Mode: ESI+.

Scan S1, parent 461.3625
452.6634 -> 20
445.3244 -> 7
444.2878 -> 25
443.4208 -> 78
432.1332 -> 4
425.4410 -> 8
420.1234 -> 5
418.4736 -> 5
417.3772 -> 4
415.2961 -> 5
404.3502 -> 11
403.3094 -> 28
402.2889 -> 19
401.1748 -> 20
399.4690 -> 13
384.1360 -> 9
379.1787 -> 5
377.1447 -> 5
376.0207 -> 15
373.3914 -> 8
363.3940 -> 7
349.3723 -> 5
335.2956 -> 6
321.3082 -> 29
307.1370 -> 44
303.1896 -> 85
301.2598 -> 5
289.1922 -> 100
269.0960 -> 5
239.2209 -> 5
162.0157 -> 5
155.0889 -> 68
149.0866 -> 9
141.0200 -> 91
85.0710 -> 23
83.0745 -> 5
Ion formula probably C29H49O4+. A better scan would help confirm this. Much of the strong signal is not assigned to this ion. tR 85.2 min.

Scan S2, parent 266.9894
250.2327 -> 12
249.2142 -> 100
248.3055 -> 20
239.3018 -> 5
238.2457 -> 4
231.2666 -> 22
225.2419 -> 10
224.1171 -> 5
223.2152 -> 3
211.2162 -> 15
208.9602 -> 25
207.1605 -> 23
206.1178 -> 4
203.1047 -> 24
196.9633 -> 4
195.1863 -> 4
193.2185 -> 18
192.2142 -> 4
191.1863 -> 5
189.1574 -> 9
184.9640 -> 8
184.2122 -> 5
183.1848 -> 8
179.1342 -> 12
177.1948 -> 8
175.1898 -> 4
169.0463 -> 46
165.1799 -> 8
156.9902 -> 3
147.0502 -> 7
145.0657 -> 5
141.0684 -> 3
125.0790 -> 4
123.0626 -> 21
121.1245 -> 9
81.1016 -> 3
Reads as inorganic or metal-containing ion. A better scan would help confirm this. Confidence 0.78. tR 85.1 min.

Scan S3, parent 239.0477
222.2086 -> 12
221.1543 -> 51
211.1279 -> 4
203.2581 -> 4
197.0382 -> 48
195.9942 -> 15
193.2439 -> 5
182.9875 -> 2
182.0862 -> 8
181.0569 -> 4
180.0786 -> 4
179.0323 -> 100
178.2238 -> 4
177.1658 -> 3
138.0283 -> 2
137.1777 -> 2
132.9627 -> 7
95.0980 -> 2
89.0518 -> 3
Ion formula probably C10H11N2O3S+. A better scan would help confirm this. Much of the strong signal is not assigned to this ion. tR 85.0 min.

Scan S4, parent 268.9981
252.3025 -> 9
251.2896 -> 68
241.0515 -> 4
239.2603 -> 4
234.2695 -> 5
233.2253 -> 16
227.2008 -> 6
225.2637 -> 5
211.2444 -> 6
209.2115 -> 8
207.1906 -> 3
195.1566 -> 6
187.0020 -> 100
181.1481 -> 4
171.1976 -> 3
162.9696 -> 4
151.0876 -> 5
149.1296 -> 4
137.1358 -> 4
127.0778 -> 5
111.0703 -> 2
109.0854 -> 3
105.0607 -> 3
Probably not a sample metabolite as such: salt cluster ion, C6H9O6Na4+. A better scan would help confirm this. Confidence 0.95. tR 85.5 min.

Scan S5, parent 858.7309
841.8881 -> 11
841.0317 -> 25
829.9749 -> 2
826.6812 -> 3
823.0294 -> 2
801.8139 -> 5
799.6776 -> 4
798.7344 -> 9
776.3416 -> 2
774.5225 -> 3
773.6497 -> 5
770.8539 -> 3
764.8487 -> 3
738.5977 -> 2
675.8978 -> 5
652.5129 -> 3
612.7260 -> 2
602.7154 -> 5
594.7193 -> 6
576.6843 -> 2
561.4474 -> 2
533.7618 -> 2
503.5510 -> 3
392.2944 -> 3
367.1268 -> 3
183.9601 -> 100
Ion formula probably C50H101NO7P+. This ion alone may not settle the call. Much of the strong signal is not assigned to this ion. tR 85.2 min.

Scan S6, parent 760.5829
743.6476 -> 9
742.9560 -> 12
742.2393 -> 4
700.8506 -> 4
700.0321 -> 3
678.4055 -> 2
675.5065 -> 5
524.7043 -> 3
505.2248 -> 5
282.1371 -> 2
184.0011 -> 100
Tentatively the lipid PC 34:1 (C42H82NO8P, [M+H]+). Confidence 0.58. tR 85.6 min.
Peaks:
184.0011 = C3H7NO6P+

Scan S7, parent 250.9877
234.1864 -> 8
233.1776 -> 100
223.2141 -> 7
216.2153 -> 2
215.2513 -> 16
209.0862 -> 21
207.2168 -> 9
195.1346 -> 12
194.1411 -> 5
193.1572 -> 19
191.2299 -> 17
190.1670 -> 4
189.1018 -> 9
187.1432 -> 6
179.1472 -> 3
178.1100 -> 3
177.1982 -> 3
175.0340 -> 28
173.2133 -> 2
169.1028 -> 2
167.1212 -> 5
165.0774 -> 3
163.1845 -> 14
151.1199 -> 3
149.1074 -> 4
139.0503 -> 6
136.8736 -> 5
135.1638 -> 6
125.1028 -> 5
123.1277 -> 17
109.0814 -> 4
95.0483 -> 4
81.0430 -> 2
Reads as inorganic or metal-containing ion. A better scan would help confirm this. Confidence 0.78. tR 85.8 min.

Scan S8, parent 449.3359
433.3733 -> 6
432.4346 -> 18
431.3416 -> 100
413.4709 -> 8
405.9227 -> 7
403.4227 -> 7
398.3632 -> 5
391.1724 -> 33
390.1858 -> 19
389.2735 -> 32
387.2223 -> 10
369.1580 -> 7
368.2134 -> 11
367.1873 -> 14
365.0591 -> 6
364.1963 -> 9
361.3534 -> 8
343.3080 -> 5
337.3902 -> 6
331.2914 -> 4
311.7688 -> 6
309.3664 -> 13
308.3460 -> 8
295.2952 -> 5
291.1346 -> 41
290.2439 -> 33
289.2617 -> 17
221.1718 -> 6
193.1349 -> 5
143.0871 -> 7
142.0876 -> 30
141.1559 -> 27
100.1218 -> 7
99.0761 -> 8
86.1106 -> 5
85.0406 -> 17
Ion formula probably C26H45N2O4+. A better scan would help confirm this. tR 85.4 min.

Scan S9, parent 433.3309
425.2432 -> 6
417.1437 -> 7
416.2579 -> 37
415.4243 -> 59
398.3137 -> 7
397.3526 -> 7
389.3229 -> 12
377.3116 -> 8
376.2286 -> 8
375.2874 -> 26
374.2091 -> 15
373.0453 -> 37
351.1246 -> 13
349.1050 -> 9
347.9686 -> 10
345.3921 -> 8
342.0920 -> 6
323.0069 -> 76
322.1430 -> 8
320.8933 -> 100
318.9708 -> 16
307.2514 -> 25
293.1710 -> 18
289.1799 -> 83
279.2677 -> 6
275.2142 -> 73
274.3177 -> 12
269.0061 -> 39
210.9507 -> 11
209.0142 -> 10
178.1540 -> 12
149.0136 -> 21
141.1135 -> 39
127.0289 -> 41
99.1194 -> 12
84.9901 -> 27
Ion formula probably C27H45O4+. Much of the strong signal is not assigned to this ion. tR 85.5 min.

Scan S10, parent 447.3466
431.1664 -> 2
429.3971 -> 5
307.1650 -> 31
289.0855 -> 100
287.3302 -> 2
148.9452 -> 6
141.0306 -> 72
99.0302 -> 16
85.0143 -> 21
Ion formula probably C28H47O4+. A better scan would help confirm this. Much of the strong signal is not assigned to this ion. tR 85.5 min.

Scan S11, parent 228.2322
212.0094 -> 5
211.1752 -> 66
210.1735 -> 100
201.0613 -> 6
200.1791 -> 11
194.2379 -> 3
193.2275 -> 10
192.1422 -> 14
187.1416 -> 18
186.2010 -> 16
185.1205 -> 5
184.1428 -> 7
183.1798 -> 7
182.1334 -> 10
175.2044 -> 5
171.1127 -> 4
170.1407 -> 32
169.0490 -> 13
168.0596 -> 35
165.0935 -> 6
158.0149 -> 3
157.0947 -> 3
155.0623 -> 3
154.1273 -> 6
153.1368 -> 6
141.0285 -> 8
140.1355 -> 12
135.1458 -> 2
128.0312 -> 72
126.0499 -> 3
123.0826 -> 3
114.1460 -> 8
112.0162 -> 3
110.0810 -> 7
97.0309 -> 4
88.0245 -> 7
Ion formula probably C14H30NO+. A better scan would help confirm this. Much of the strong signal is not assigned to this ion. tR 85.9 min.

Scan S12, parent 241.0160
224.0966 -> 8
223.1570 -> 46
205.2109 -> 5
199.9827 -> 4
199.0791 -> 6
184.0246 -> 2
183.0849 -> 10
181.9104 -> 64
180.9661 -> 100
Reads as inorganic or metal-containing ion. A better scan would help confirm this. Confidence 0.78. tR 84.9 min.

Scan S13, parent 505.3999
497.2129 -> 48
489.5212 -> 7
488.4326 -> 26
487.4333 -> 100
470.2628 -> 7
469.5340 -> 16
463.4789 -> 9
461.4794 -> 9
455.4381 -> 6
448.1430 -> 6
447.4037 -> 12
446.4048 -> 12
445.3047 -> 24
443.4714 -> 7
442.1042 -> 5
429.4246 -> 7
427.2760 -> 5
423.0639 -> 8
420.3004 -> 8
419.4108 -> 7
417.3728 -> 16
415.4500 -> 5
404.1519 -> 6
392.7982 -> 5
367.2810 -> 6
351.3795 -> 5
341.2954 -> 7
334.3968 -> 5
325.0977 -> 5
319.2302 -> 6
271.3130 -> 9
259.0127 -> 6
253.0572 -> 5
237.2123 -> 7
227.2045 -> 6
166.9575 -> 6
Ion formula probably C30H53N2O4+. A better scan would help confirm this. tR 85.3 min.

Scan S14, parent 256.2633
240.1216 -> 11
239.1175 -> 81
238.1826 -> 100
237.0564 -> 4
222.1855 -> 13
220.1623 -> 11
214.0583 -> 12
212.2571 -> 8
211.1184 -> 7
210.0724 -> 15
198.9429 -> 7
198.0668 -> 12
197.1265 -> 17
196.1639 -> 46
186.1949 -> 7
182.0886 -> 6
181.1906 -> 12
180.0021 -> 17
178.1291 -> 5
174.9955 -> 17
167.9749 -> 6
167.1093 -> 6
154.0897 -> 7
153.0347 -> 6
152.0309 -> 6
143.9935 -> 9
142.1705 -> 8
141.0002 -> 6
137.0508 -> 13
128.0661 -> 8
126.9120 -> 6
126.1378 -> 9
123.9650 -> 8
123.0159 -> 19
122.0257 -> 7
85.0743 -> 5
Ion formula probably C16H34NO+. tR 85.9 min.

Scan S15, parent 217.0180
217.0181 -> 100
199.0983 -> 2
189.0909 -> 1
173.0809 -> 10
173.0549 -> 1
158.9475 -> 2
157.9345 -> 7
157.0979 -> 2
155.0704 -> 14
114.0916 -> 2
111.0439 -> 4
Low-mass fragments fit 111.0439 C6H7O2+. No formula scored well. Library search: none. tR 85.5 min.

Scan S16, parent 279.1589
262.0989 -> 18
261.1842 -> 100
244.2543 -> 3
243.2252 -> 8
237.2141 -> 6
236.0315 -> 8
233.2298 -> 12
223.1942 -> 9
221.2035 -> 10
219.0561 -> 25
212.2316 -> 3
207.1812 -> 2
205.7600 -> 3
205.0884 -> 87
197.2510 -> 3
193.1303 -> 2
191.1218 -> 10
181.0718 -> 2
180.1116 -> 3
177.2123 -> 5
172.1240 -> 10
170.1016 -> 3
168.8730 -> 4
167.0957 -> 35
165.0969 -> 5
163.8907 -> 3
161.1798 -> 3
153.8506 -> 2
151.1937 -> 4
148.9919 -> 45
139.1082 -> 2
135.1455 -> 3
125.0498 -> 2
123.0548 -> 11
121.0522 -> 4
Composition C16H23O4+; not identified further. A better scan would help confirm this. Much of the strong signal is not assigned to this ion. tR 85.3 min.

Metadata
Species: Homo sapiens
Acquired on: LTQ Orbitrap Velos
Study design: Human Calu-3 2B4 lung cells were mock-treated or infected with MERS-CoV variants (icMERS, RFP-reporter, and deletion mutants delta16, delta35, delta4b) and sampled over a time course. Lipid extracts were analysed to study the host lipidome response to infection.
Material: Calu-3 2B4 cells
Method: lipidomics, positive mode
Treatment: MERS-CoV expressing RFP infection
Time: 0 hours
Data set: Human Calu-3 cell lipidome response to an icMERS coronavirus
